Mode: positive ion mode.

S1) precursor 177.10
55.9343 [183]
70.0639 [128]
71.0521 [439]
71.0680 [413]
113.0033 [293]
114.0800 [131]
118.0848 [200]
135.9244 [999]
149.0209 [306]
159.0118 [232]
Reads as inorganic or metal-containing ion. A better scan would help confirm this. tR 1.3 min.

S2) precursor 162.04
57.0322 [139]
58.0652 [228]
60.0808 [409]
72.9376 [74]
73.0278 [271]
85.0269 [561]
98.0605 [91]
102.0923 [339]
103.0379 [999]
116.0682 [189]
No confident match or formula. tR 1.3 min.

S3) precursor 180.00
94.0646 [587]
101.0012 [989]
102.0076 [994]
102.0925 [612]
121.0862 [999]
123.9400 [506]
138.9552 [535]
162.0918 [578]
Reads as inorganic or metal-containing ion. A better scan would help confirm this. tR 1.3 min.

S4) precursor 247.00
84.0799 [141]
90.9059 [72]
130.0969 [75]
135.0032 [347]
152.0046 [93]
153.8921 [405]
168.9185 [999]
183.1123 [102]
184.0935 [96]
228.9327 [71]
Reads as inorganic or metal-containing ion. A better scan would help confirm this. tR 1.3 min.

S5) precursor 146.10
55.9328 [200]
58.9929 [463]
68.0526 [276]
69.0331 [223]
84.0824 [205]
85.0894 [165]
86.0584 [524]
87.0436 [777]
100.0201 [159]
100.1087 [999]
Reads as inorganic or metal-containing ion. A better scan would help confirm this. tR 1.3 min.

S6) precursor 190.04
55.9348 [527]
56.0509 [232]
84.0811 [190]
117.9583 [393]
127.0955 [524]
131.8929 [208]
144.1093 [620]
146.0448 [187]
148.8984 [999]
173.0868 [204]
Reads as inorganic or metal-containing ion. A better scan would help confirm this. tR 1.3 min.

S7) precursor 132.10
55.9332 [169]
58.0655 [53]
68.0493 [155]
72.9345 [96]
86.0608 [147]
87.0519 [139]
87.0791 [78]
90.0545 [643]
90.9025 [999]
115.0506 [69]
Unknown. tR 1.3 min.

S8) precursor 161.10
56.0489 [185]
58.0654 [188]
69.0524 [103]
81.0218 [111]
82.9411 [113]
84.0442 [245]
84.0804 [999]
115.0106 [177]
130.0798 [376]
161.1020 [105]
Reads as inorganic or metal-containing ion. A better scan would help confirm this. tR 1.3 min.

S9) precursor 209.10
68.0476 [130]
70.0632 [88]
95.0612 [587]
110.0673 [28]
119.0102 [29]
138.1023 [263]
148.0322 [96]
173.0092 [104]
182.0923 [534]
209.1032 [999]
Reads as inorganic or metal-containing ion. A better scan would help confirm this. tR 1.3 min.

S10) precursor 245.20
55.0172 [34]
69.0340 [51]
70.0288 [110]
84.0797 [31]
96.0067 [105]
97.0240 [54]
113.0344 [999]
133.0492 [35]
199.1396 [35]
Reads as inorganic or metal-containing ion. A better scan would help confirm this. tR 1.3 min.

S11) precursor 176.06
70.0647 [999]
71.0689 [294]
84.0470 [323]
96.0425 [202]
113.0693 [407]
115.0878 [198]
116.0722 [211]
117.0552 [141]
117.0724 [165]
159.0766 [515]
Reads as inorganic or metal-containing ion. A better scan would help confirm this. tR 1.3 min.

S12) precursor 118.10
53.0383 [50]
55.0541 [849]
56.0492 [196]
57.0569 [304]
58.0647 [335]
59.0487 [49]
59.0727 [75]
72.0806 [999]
Unassigned. tR 1.3 min.

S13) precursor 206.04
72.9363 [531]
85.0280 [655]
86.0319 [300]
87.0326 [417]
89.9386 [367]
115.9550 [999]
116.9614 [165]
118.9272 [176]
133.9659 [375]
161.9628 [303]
Reads as inorganic or metal-containing ion. tR 1.3 min.

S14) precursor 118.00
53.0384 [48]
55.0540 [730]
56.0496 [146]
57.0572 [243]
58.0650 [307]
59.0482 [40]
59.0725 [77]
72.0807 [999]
Reads as inorganic or metal-containing ion. A better scan would help confirm this. tR 1.3 min.

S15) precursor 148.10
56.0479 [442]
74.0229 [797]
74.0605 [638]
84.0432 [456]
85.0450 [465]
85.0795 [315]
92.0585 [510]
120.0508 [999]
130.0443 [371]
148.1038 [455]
Reads as inorganic or metal-containing ion. A better scan would help confirm this. tR 1.3 min.

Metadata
Sample origin: Mus musculus
Acquired on: ABI Sciex 5600 TripleTOF
Preparation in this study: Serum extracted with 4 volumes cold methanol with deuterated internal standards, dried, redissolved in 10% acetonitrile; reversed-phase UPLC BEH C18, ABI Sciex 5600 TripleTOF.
Sample: genotype: wild type; material: serum; treatment: PCB126
Dataset: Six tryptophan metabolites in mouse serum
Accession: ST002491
